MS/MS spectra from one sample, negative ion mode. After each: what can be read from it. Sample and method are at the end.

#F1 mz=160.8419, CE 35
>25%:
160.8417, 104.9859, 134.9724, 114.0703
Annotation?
Likely inorganic or metal-containing ion. A better scan would help confirm this. tR 7.0 min.

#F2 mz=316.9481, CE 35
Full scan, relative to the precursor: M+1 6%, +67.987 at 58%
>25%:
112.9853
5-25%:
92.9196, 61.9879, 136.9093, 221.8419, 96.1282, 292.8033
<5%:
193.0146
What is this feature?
Likely inorganic or metal-containing ion. tR 7.0 min.

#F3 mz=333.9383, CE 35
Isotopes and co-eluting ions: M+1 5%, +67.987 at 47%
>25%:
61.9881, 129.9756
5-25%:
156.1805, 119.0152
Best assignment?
Probably not a sample metabolite as such: salt cluster ion, C4NO7F6Na2-. A better scan would help confirm this. tR 7.0 min.

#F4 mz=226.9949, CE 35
>25%:
130.9834, 142.9922 [C4F5-], 92.9956 [C3F3-], 162.9984 [C4HF6-], 158.9784, 102.9883
5-25%:
86.9936
What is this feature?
Composition C5H2F7O2-; not identified further. The spectrum may be mixed. tR 7.0 min.

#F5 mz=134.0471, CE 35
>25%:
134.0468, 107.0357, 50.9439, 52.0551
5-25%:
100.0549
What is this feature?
Ion formula probably C5H4N5-. tR 7.0 min.

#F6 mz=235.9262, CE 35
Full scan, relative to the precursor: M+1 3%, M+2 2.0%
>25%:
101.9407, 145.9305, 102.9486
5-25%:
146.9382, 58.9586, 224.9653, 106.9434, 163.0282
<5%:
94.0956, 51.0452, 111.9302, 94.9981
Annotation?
Likely inorganic or metal-containing ion. tR 7.0 min.

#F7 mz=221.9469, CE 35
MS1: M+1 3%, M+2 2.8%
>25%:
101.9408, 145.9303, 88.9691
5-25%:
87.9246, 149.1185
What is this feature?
Likely inorganic or metal-containing ion. tR 7.0 min.

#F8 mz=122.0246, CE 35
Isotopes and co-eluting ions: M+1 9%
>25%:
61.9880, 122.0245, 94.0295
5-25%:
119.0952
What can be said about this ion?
Ion formula probably C6H4NO2-. A better scan would help confirm this. Much of the strong signal is not assigned to this ion. tR 7.0 min.

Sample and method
Sample origin: Vibrio cholerae
MS platform: Thermo Fusion Orbitrap
Study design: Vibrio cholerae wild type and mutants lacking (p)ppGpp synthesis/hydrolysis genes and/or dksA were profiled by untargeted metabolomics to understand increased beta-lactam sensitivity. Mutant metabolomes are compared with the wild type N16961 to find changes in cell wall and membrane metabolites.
This injection: material: bacterial cells; strain: N16961 background; method: rp neg
Project: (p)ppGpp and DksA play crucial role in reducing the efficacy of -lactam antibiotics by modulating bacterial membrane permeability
